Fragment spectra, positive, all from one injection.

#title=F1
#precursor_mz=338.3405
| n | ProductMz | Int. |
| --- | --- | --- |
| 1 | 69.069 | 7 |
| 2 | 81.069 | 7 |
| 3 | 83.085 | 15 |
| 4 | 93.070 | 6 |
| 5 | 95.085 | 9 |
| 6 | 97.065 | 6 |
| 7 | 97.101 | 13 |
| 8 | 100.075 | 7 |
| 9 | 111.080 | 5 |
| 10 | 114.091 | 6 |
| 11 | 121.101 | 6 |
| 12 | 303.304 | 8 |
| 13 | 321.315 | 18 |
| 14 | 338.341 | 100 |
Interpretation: Likely formula C22H43NO ([M+H]+, ion C22H44NO+). (p = 0.96). tR 17.4 min.
Peak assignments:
- 338.341: C22H44NO+ precursor
- 321.315: C22H41O+ (NH3 lost)
- 303.304: C22H39+ (H2O + NH3 lost)
- 121.101: C9H13+
- 114.091: C6H12NO+
- 111.080: C7H11O+
- 100.075: C5H10NO+
- 97.101: C7H13+
- 97.065: C6H9O+
- 95.085: C7H11+
- 93.070: C7H9+
- 83.085: C6H11+
- 81.069: C6H9+
- 69.069: C5H9+

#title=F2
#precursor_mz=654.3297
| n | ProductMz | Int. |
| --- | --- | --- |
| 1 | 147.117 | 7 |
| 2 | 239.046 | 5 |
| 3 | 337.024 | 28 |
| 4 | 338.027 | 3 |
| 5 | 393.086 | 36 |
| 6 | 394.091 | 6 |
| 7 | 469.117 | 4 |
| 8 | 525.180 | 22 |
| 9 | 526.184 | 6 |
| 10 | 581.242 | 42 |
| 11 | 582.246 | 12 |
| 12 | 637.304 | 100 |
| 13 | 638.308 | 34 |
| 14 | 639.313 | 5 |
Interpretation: [M+NH4]+ of C33H50O8P2; best candidate, uncertain: CC(C)(C)c1ccc(OP2(=O)OCC3(CO2)COP(=O)(Oc2ccc(C(C)(C)C)cc2C(C)(C)C)OC3)c(C(C)(C)C)c1. A better scan would help confirm this. (p = 0.57). tR 15.4 min.
Peak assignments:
- 637.304: C33H51O8P2+ (NH3 lost)
- 581.242: C29H43O8P2+ (C4H11N lost)
- 525.180: C25H35O8P2+
- 469.117: C21H27O8P2+
- 393.086: C15H23O8P2+
- 337.024: C11H15O8P2+
- 239.046: C11H12O4P+
- 147.117: C11H15+
Candidates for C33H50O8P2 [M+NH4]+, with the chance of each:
- CC(C)(C)c1ccc(OP2(=O)OCC3(CO2)COP(=O)(Oc2ccc(C(C)(C)C)cc2C(C)(C)C)OC3)c(C(C)(C)C)c1, p=0.57
- none of these, p=0.43

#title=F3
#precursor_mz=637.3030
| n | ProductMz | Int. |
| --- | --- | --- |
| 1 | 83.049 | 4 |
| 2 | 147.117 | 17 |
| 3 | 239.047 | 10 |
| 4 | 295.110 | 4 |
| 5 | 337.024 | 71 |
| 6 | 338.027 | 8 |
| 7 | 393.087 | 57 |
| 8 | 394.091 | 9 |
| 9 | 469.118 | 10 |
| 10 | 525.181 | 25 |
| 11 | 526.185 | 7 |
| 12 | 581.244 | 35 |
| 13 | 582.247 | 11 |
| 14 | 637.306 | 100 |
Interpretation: Best ion formula, uncertain: C33H51O8P2+. (p = 0.58). tR 15.4 min.
Peak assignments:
- 637.306: C33H51O8P2+ precursor
- 581.244: C29H43O8P2+ (C4H8 lost)
- 525.181: C25H35O8P2+
- 469.118: C21H27O8P2+
- 393.087: C15H23O8P2+
- 295.110: C15H20O4P+
- 239.047: C11H12O4P+
- 147.117: C11H15+
- 83.049: C5H7O+
Candidates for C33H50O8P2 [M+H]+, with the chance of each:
- CC(C)(C)c1ccc(OP2(=O)OCC3(CO2)COP(=O)(Oc2ccc(C(C)(C)C)cc2C(C)(C)C)OC3)c(C(C)(C)C)c1, p=0.47
- none of these, p=0.53

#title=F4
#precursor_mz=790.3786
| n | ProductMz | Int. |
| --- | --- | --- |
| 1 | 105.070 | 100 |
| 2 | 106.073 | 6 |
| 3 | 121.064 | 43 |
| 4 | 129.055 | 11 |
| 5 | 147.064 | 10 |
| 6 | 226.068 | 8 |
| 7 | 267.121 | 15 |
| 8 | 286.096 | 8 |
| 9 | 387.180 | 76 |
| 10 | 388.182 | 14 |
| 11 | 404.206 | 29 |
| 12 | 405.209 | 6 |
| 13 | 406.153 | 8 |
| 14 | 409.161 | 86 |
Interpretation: Best ion formula, uncertain: C44H56NO12+. Another ion of the same compound would help confirm this. (p = 0.73). tR 8.6 min.
Peak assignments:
- 404.206: C22H30NO6+
- 387.180: C22H27O6+
- 267.121: C14H19O5+
- 147.064: C6H11O4+
- 129.055: C6H9O3+
- 121.064: C8H9O+
- 105.070: C8H9+

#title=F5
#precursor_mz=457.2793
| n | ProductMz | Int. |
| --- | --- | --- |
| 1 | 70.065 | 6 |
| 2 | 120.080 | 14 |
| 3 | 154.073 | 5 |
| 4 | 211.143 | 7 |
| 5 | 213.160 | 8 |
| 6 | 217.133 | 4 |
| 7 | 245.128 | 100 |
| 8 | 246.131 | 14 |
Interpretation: Low-mass fragments fit 120.080 C8H10N+, 70.065 C4H8N+. Candidate ion formulas, none certain: C25H37N4O4+, score 0.34. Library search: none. tR 4.1 min.

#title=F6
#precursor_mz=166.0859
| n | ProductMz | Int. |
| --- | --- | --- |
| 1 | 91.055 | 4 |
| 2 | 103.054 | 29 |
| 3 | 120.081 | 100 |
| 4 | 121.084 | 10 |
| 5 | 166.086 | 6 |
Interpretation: Likely Phenylalanine, NC(Cc1ccccc1)C(=O)O or a close isomer (C9H11NO2, [M+H]+). (p = 0.74). tR 10.9 min.
Peak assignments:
- 166.086: C9H12NO2+ precursor
- 120.081: C8H10N+ (CH2O2 lost)
- 103.054: C8H7+ (CH5NO2 lost)
- 91.055: C7H7+ (C2H5NO2 lost)
Candidates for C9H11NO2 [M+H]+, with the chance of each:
- Phenylalanine, NC(Cc1ccccc1)C(=O)O, p=0.47
- none of these, p=0.53

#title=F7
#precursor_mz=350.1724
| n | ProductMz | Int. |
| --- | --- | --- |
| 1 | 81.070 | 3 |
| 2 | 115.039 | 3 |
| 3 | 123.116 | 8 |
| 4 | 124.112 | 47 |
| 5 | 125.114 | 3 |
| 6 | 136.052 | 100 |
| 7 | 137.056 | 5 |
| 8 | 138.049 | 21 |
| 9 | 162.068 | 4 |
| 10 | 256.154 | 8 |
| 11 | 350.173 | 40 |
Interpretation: Low-mass fragments fit 124.112 C8H14N+, 123.116 C9H15+. Formula: undetermined. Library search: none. tR 11.1 min.

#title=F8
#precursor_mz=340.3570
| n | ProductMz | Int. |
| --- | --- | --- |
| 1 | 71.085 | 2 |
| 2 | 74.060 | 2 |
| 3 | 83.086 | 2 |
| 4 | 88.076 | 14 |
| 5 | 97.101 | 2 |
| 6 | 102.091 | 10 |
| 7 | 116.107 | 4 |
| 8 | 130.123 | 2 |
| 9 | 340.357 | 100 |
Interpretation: Tentatively Docosanamide, CCCCCCCCCCCCCCCCCCCCCC(N)=O or a related isomer (C22H45NO, [M+H]+). (p = 0.62). tR 18.7 min.
Peak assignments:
- 340.357: C22H46NO+ precursor
- 130.123: C7H16NO+
- 116.107: C6H14NO+
- 102.091: C5H12NO+
- 97.101: C7H13+
- 88.076: C4H10NO+
- 83.086: C6H11+
- 74.060: C3H8NO+
- 71.085: C5H11+
Candidates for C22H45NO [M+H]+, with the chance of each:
- Docosanamide, CCCCCCCCCCCCCCCCCCCCCC(N)=O, p=0.62
- none of these, p=0.38

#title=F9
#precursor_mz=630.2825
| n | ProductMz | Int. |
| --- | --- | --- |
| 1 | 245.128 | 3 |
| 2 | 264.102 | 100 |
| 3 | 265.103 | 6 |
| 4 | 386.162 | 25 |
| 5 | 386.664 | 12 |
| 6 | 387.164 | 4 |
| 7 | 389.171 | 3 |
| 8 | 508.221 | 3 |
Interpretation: Candidate ion formulas, none certain: C32H44N3O8S+, score 0.12. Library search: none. tR 4.1 min.

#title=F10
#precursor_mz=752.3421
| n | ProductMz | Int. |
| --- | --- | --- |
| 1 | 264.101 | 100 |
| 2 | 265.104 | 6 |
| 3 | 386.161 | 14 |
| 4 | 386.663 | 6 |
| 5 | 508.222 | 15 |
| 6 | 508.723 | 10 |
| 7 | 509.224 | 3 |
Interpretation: Candidate ion formulas, none certain: C39H55NNaO10S+, score 0.16. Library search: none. tR 4.2 min.

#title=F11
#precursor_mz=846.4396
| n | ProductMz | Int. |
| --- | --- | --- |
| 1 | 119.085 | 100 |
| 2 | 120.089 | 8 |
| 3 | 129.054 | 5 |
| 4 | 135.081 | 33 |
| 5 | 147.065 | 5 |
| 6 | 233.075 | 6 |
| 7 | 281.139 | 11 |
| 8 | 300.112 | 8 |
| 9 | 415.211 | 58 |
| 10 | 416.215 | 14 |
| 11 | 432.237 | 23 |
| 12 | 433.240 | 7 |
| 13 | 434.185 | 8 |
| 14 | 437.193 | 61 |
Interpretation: Best ion formula, uncertain: C48H64NO12+. Another ion of the same compound would help confirm this. (p = 0.74). tR 9.6 min.
Peak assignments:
- 432.237: C24H34NO6+
- 415.211: C24H31O6+
- 281.139: C15H21O5+
- 147.065: C6H11O4+
- 135.081: C9H11O+
- 129.054: C6H9O3+
- 119.085: C9H11+

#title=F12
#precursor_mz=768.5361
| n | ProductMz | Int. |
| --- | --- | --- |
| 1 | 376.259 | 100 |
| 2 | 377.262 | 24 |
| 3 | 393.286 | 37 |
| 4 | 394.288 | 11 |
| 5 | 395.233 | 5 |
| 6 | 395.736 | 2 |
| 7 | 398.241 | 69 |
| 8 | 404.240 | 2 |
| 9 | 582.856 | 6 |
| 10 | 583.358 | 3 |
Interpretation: [2M+NH4]+ of C21H33N3O3; best candidate, uncertain: CC(C)(C)C(=O)Nc1cc(NC(=O)C(C)(C)C)cc(NC(=O)C(C)(C)C)c1. Likely class: Benzene and substituted derivatives. Another ion of the same compound would help confirm this. (p = 0.64). tR 9.0 min.
Peak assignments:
- 395.233: C24H31N2O3+
- 393.286: C21H37N4O3+
- 376.259: C21H34N3O3+

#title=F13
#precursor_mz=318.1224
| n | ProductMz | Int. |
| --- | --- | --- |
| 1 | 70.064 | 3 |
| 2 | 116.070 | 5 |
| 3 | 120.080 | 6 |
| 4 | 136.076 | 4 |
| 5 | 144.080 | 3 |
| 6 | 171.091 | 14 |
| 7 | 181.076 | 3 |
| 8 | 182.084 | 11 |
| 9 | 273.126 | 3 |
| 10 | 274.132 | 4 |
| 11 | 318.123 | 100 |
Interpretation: Best ion formula, uncertain: C19H16N3O2+. (p = 0.83). tR 5.3 min.
Peak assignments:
- 318.123: C19H16N3O2+ precursor
- 273.126: C18H15N3+•
- 182.084: C12H10N2+•
- 181.076: C12H9N2+
- 171.091: C11H11N2+
- 144.080: C10H10N+
- 136.076: C8H10NO+
- 120.080: C8H10N+
- 70.064: C4H8N+

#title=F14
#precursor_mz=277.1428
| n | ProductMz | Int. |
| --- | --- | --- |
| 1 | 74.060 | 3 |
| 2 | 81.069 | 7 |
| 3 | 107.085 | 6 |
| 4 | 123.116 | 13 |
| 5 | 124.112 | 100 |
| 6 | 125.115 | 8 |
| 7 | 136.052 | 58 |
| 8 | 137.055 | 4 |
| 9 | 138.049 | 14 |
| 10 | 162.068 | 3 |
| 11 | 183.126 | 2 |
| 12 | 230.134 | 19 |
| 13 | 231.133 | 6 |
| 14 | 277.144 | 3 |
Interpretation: Best ion formula, uncertain: C16H21O4+. This spectrum alone may not be enough to confirm it. Much of the strong signal is not assigned to this ion. tR 16.0 min.

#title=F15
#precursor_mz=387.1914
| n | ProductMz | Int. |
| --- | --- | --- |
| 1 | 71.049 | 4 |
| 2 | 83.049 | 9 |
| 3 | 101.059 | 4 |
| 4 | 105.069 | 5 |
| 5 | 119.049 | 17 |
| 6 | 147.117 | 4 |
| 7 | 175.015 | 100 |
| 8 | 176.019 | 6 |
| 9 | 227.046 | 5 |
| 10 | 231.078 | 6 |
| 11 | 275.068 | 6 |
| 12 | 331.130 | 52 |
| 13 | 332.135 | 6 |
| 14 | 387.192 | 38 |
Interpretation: Best ion formula, uncertain: C19H32O6P+. (p = 0.66). tR 9.5 min.
Peak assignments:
- 387.192: C19H32O6P+ precursor
- 331.130: C15H24O6P+ (C4H8 lost)
- 275.068: C11H16O6P+
- 231.078: C10H16O4P+
- 227.046: C10H12O4P+
- 175.015: C6H8O4P+
- 147.117: C11H15+
- 119.049: C8H7O+
- 105.069: C8H9+
- 101.059: C5H9O2+
- 83.049: C5H7O+
Candidates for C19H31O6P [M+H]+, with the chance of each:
- CC(C)(C)c1ccc(OP2(=O)OCC(CO)(CO)CO2)c(C(C)(C)C)c1 (in silico), p=0.18
- none of these, p=0.82

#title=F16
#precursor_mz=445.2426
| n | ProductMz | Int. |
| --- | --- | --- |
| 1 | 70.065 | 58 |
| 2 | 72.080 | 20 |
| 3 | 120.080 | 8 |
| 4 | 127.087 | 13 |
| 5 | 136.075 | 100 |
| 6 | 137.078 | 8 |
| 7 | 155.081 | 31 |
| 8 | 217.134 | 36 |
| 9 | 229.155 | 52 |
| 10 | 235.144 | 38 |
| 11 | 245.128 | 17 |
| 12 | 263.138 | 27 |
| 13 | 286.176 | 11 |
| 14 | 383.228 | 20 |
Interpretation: Low-mass fragments fit 155.081 C7H11N2O2+, 136.075 C8H10NO+, 127.087 C6H11N2O+, 120.080 C8H10N+, 72.080 C4H10N+, 70.065 C4H8N+. Candidate ion formulas, none certain: C23H33N4O5+, score 0.33. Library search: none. tR 6.3 min.

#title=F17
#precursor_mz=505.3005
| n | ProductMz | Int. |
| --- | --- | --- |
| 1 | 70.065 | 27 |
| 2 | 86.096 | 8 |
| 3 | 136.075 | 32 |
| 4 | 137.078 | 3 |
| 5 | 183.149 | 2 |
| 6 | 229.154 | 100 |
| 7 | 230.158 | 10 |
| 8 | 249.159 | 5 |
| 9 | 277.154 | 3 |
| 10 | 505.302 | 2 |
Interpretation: Tentatively CCC(C)C(NC(=O)C1CCCN1C(=O)C(NC(=O)C(N)Cc1ccc(O)cc1)C(C)CC)C(=O)O or a related isomer (C26H40N4O6, [M+H]+). (p = 0.53). tR 4.8 min.
Peak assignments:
- 505.302: C26H41N4O6+ precursor
- 249.159: C14H21N2O2+
- 229.154: C11H21N2O3+
- 136.075: C8H10NO+
- 86.096: C5H12N+
- 70.065: C4H8N+

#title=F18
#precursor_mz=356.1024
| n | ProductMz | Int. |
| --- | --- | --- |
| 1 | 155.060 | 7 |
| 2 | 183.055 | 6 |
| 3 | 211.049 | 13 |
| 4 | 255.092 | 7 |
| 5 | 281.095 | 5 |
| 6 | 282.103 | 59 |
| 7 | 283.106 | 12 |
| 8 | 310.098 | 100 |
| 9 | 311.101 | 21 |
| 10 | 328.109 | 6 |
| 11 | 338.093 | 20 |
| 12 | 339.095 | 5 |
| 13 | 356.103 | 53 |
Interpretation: Tentatively Pityriacitrin B, O=C(O)c1cc2c([nH]c3ccccc32)c(C(=O)c2c[nH]c3ccccc23)n1 or a related isomer (C21H13N3O3, [M+H]+). (p = 0.51). tR 9.8 min.
Peak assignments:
- 356.103: C21H14N3O3+ precursor
- 338.093: C21H12N3O2+ (H2O lost)
- 310.098: C20H12N3O+ (CH2O2 lost)
- 282.103: C19H12N3+ (C2H2O3 lost)
- 255.092: C18H11N2+
- 211.049: C12H7N2O2+
- 183.055: C11H7N2O+
- 155.060: C10H7N2+
Candidates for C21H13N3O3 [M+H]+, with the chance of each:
- Pityriacitrin B, O=C(O)c1cc2c([nH]c3ccccc32)c(C(=O)c2c[nH]c3ccccc23)n1, p=0.25
- O=C(O)c1cc2c([nH]c3ccccc32)c(=O)c(-c2c[nH]c3ccccc23)n1, p=0.10
- none of these, p=0.65

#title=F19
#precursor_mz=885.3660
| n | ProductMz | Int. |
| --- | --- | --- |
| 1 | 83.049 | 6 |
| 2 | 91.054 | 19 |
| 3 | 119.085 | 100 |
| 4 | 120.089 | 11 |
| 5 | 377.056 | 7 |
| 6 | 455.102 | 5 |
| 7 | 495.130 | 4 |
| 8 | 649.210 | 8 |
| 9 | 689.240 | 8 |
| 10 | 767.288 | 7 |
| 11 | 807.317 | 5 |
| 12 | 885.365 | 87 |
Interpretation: [M+H]+ of C53H58O8P2; best candidate, uncertain: CC(C)(c1ccccc1)c1ccc(OP2(=O)OCC3(CO2)COP(=O)(Oc2ccc(C(C)(C)c4ccccc4)cc2C(C)(C)c2ccccc2)OC3)c(C(C)(C)c2ccccc2)c1. A better scan would help confirm this. (p = 0.52). tR 17.5 min.
Peak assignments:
- 885.365: C53H59O8P2+ precursor
- 807.317: C47H53O8P2+ (C6H6 lost)
- 689.240: C38H43O8P2+
- 119.085: C9H11+
- 91.054: C7H7+
- 83.049: C5H7O+
Candidates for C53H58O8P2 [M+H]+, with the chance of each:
- CC(C)(c1ccccc1)c1ccc(OP2(=O)OCC3(CO2)COP(=O)(Oc2ccc(C(C)(C)c4ccccc4)cc2C(C)(C)c2ccccc2)OC3)c(C(C)(C)c2ccccc2)c1, p=0.52
- none of these, p=0.48

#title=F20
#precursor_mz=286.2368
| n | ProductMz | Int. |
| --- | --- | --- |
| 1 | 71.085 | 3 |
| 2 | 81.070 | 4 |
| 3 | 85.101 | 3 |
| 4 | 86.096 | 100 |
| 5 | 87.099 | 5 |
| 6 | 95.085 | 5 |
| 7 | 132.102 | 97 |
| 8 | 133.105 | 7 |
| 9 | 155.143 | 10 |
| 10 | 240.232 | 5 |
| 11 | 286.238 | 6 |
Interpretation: Tentatively 2-(decanoylamino)hexanoic acid, CCCCCCCCCC(=O)NC(CCCC)C(=O)O or a related isomer (C16H31NO3, [M+H]+). Likely class: Carboxylic acids and derivatives. (p = 0.51). tR 10.7 min.
Peak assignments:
- 286.238: C16H32NO3+ precursor
- 240.232: C15H30NO+ (CH2O2 lost)
- 155.143: C10H19O+
- 132.102: C6H14NO2+
- 95.085: C7H11+
- 86.096: C5H12N+
Candidates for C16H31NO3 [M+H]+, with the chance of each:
- Leu-C10:0, CCCCCCCCCC(=O)NC(CC(C)C)C(=O)O, p=0.30
- 2-(decanoylamino)hexanoic acid, CCCCCCCCCC(=O)NC(CCCC)C(=O)O, p=0.04
- 2-(decanoylamino)-3-methylpentanoic acid, CCCCCCCCCC(=O)NC(C(=O)O)C(C)CC (in silico), p=0.03
- none of these, p=0.63

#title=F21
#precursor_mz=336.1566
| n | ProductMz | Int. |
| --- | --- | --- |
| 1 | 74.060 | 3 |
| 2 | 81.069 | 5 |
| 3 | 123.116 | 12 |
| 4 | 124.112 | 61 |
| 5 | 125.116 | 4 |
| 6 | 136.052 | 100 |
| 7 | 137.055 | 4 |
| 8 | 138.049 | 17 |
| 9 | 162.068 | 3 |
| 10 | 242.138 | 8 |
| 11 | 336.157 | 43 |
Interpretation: Best ion formula, uncertain: C15H27ClNO5+. (p = 0.50). tR 9.1 min.
Peak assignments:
- 336.157: C15H27ClNO5+ precursor
- 242.138: C12H20NO4+ (C3H7ClO lost)
- 136.052: C5H11ClNO+
- 124.112: C8H14N+
- 123.116: C9H15+
- 81.069: C6H9+
Candidates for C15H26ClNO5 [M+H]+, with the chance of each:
- CC1(C)CC(OC(=O)CCC(=O)O)CC(C)(C)N1OCCCl (in silico), p=0.15
- none of these, p=0.85

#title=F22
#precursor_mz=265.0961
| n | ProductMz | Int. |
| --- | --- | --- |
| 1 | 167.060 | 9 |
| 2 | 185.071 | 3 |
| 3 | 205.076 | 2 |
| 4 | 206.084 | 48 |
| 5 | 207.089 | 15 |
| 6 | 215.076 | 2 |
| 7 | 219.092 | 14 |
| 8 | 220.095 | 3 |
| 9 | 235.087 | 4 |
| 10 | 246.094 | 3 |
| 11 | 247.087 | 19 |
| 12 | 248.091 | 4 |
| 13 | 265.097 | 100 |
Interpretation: [M+H]+ of C16H12N2O2, probably Perlolyrine, OCc1ccc(-c2nccc3c2[nH]c2ccccc23)o1. (p = 0.74). tR 4.9 min.
Peak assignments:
- 265.097: C16H13N2O2+ precursor
- 247.087: C16H11N2O+ (H2O lost)
- 235.087: C15H11N2O+ (CH2O lost)
- 219.092: C15H11N2+ (CH2O2 lost)
- 206.084: C14H10N2+•
- 185.071: C11H9N2O+ (C5H4O lost)
- 167.060: C11H7N2+ from *c1nccc2c1[nH]c1ccccc12
Candidates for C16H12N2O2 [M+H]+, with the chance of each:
- Perlolyrine, OCc1ccc(-c2nccc3c2[nH]c2ccccc23)o1, p=0.74
- none of these, p=0.26

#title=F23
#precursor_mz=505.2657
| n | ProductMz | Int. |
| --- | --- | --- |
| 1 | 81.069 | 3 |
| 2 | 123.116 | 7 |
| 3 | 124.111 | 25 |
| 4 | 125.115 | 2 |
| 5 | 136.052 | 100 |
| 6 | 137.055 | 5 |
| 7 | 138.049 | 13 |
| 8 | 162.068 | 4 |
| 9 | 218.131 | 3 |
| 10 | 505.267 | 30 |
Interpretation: Low-mass fragments fit 124.111 C8H14N+, 123.116 C9H15+. Formula: undetermined. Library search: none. tR 14.5 min.

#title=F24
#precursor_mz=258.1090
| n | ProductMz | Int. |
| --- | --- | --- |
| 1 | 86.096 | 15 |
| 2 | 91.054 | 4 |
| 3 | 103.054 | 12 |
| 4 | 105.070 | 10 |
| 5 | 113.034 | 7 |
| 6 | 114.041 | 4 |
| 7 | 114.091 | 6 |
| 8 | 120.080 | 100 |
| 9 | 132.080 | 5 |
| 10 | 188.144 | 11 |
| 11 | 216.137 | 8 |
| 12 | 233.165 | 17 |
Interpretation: Likely Phe-C4:0, CCCC(=O)NC(Cc1ccccc1)C(=O)O or a close isomer (C13H17NO3, [M+Na]+). Likely class: Carboxylic acids and derivatives. Another ion of the same compound would help confirm this. (p = 0.77). tR 5.6 min.
Peak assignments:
- 132.080: C9H10N+
- 120.080: C8H10N+
- 114.091: C6H12NO+
- 105.070: C8H9+
- 103.054: C8H7+
- 91.054: C7H7+
- 86.096: C5H12N+

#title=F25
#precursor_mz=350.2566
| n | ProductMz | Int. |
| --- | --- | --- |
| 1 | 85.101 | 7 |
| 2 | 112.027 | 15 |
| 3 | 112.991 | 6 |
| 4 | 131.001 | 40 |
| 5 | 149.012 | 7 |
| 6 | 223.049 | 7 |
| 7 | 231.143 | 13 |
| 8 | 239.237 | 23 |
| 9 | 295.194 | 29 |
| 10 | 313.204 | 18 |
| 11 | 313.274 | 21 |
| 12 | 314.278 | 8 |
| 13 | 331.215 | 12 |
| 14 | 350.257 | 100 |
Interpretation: Low-mass fragments fit 85.101 C6H13+. Formula: undetermined. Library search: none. tR 14.2 min.

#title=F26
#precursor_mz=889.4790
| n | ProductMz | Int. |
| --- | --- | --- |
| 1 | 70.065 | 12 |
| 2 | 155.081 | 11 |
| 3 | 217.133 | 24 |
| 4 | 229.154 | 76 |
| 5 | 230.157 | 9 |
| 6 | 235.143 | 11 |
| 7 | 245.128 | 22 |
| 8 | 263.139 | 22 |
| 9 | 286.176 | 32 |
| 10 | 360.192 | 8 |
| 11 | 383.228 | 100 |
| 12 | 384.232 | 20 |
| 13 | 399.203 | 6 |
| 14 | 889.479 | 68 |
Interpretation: Tentatively CCC(C)C(NC(=O)C1CCCN1C(=O)CNC(=O)C1CCCN1C(=O)C(Cc1ccccc1)NC(=O)C1CCCN1C(=O)C(Cc1ccc(O)cc1)NC(=O)C(N)C(C)C)C(=O)O or a related isomer (C46H64N8O10, [M+H]+). (p = 0.51). tR 6.2 min.
Peak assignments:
- 889.479: C46H65N8O10+ precursor
- 263.139: C14H19N2O3+
- 245.128: C14H17N2O2+
- 235.143: C13H19N2O2+
- 229.154: C11H21N2O3+
- 217.133: C13H17N2O+
- 155.081: C7H11N2O2+
- 70.065: C4H8N+
Candidates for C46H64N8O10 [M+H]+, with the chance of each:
- CCC(C)C(NC(=O)C1CCCN1C(=O)CNC(=O)C1CCCN1C(=O)C(Cc1ccccc1)NC(=O)C1CCCN1C(=O)C(Cc1ccc(O)cc1)NC(=O)C(N)C(C)C)C(=O)O, p=0.38
- none of these, p=0.62

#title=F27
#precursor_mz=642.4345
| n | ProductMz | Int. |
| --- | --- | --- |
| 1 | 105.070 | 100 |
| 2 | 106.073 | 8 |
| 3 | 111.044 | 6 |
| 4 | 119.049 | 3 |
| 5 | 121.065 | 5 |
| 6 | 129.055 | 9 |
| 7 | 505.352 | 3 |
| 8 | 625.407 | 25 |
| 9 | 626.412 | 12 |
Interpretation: Best ion formula, uncertain: C38H60NO7+. (p = 0.63). tR 18.6 min.
Peak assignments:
- 625.407: C38H57O7+ (NH3 lost)
- 129.055: C6H9O3+
- 121.065: C8H9O+
- 111.044: C6H7O2+
- 105.070: C8H9+
Candidates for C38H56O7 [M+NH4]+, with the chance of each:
- CCCCCCCCCCCCCCCC(=O)OCC(O)C1OC(c2ccc(C)cc2)OC2COC(c3ccc(C)cc3)OC21 (in silico), p=0.16
- none of these, p=0.84

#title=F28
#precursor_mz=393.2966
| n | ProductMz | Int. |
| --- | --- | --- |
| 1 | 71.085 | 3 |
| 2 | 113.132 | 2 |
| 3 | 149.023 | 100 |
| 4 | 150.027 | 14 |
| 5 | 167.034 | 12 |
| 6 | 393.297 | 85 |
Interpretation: Likely formula C22H42O4 ([M+Na]+, ion C22H42NaO4+). tR 17.5 min.

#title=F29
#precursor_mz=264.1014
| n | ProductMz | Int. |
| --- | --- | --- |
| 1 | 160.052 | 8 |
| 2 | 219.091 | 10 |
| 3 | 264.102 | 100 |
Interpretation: Best ion formula, uncertain: C17H14NO2+. A better scan would help confirm this. tR 4.2 min.

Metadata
Species: Burkholderia
Acquired on: impact
Preparation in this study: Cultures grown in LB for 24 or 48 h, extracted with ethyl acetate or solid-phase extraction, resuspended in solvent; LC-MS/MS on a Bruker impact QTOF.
Run details: time: 48 h; extract: ethyl acetate; medium: LB
Title: Burkholderia trimethoprim LB
Accession: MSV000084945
